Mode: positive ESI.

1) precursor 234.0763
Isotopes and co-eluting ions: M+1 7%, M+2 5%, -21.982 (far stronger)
144.9927	100	C3H6NaO3S+ (loss of C4H11NO)
234.0755	36	precursor
112.0733	20	C4H11NNaO+
186.0190	19
128.9534	8
216.1241	6
70.0659	5	C4H8N+
181.0210	4
103.0516	3
60.0799	3
What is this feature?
[M+Na]+ of C7H17NO4S; best candidate, uncertain: C[N+](C)(CCO)CCCS(=O)(=O)[O-]. Class: Organic sulfonic acids and derivatives. Estimated probability 0.51. It comes off at 880 s. CE 35.
Chance of each structure for C7H17NO4S [M+Na]+: C[N+](C)(CCO)CCCS(=O)(=O)[O-] (0.51); none of these (0.49)

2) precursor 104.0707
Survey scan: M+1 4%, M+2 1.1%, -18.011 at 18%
60.0815	100	C3H10N+ (loss of CO2)
58.0659	73	C3H8N+ (loss of CH2O2)
86.0604	57	C4H8NO+ (loss of H2O)
104.0707	53	precursor
62.9297	16
Which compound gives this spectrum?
Likely formula C4H9NO2 ([M+H]+, ion C4H10NO2+). Estimated probability 0.77. It comes off at 883 s. CE 35.
Chance of each structure for C4H6O2 [M+NH4]+: gamma-Butyrolactone, O=C1CCCO1 (0.13); none of these (0.87)

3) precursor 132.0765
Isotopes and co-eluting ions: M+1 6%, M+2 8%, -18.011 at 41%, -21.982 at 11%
90.0553	100	C3H8NO2+ (loss of CH2N2)
132.0767	70	precursor
66.8937	11
68.0108	11
94.8642	10
Which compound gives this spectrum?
Likely formula C4H9N3O2 ([M+H]+, ion C4H10N3O2+). Class: Carboxylic acids and derivatives. Estimated probability 0.77. It comes off at 887 s. CE 35.
Chance of each structure for C4H9N3O2 [M+H]+: Creatine, CN(CC(=O)O)C(=N)N (0.34); 2-carbamimidamidopropanoic acid, CC(NC(=N)N)C(=O)O (0.06); none of these (0.60)

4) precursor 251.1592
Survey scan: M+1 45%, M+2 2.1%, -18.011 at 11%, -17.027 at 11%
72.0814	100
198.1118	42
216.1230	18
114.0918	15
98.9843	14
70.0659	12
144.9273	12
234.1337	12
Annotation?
Losses from the precursor: NH3 to 234.1337, H2O + NH3 to 216.1230. By mass alone: 114.0918 C6H12NO+, 72.0814 C4H10N+, 70.0659 C4H8N+. It comes off at 890 s. CE 35.

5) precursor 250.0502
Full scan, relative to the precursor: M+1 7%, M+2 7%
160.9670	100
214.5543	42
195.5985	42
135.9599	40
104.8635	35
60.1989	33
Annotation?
The ion is C7H17KNO4S+. This ion alone may not settle the call. Much of the strong signal is not assigned to this ion. It comes off at 894 s. CE 35.

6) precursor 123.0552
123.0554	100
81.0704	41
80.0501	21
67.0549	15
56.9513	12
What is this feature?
Ion formula probably C6H7N2O+. The spectrum may be mixed. It comes off at 900 s. CE 35.

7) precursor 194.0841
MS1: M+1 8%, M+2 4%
72.0813	100	C4H10N+
194.0843	87	precursor
123.0113	36	C3H7O3S+ (loss of C4H9N)
147.0803	12
71.0735	10
164.0375	6	C5H10NO3S+ (loss of C2H6)
135.0438	4
59.0496	3
82.9444	3
148.1115	3
58.0658	2
Annotation?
Ion formula probably C7H16NO3S+. Estimated probability 0.77. It comes off at 900 s. CE 35.

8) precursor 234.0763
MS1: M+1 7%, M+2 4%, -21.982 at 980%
144.9928	100	C3H6NaO3S+ (loss of C4H11NO)
234.0762	30	precursor
112.0737	17	C4H11NNaO+
186.0199	14
128.9533	7
91.0263	3
163.0028	3
220.1569	3
90.8619	2
63.0059	2
Annotation?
[M+Na]+ of C7H17NO4S; best candidate, uncertain: C[N+](C)(CCO)CCCS(=O)(=O)[O-]. Class: Organic sulfonic acids and derivatives. Estimated probability 0.52. It comes off at 904 s. CE 35.
Chance of each structure for C7H17NO4S [M+Na]+: C[N+](C)(CCO)CCCS(=O)(=O)[O-] (0.52); none of these (0.48)

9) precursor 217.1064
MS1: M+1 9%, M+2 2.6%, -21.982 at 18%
155.0699	100	C8H11O3+ (loss of C2H6O2)
111.0445	62	C6H7O2+
173.0806	51	C8H13O4+ (loss of C2H4O)
217.1076	28	precursor
89.0601	16	C4H9O2+
83.0500	15	C5H7O+
101.0605	14	C5H9O2+
129.0546	13	C6H9O3+ (loss of C4H8O2)
Annotation?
Likely formula C10H16O5 ([M+H]+, ion C10H17O5+). Estimated probability 0.80. It comes off at 910 s. CE 35.
Chance of each structure: Lactone G (AA-DEG), O=C1CCCCC(=O)OCCOCCO1 as [M+H]+ (0.30); bis(2-hydroxyethyl) hexanedioate, O=C(CCCCC(=O)OCCO)OCCO as [M+H-H2O]+ (0.17); none of these (0.53)

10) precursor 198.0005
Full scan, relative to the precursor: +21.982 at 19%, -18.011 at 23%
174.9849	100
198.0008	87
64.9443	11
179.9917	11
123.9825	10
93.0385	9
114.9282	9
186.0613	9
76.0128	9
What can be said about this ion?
Reads as inorganic or metal-containing ion. Estimated probability 0.65. It comes off at 910 s. CE 35.

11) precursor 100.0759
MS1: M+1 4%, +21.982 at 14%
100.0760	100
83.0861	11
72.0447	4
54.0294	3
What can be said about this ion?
The ion is C5H10NO+. This scan alone may not settle the call. It comes off at 914 s. CE 35.

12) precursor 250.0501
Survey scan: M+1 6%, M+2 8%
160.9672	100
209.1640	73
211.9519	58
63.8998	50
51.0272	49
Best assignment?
The ion is C7H17KNO4S+. This ion alone may not settle the call. Much of the strong signal is not assigned to this ion. It comes off at 917 s. CE 35.

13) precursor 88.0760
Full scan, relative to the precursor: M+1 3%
88.0761	100	precursor
70.0657	23	C4H8N+ (loss of H2O)
72.9989	1
Annotation?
The ion is C4H10NO+. Estimated probability 0.92. It comes off at 920 s. CE 35.
Chance of each structure: Diethanolamine, OCCNCCO as [M+H-H2O]+ (0.28); 1,2-dimethylaziridin-2-ol, CN1CC1(C)O as [M+H]+ (0.05); 2-(1-Aziridinyl)ethanol, OCCN1CC1 as [M+H]+ (0.04); none of these (0.63)

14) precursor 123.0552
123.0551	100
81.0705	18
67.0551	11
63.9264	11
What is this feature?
The ion is C6H7N2O+. This scan alone may not settle the call. The spectrum may be mixed. It comes off at 924 s. CE 35.

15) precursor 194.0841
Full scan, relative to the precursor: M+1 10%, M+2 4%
72.0813	100	C4H10N+
194.0843	98	precursor
123.0111	31	C3H7O3S+ (loss of C4H9N)
147.0800	15
71.0735	10
164.0378	7	C5H10NO3S+ (loss of C2H6)
135.0441	5
Best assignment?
Ion formula probably C7H16NO3S+. Estimated probability 0.77. It comes off at 924 s. CE 35.

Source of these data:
Species: Mus musculus
MS platform: Thermo Q Exactive Orbitrap
Preparation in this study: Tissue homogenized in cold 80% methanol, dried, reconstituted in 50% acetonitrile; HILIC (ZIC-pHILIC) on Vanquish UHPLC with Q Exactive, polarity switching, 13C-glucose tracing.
This injection: material: placenta; genotype: Akita (diabetic dam); method: HILIC, polarity switching, 13C-glucose tracing; chromatography: HILIC; SeQuant ZIC-HILIC (150 x 2.1mm,5um)
Study: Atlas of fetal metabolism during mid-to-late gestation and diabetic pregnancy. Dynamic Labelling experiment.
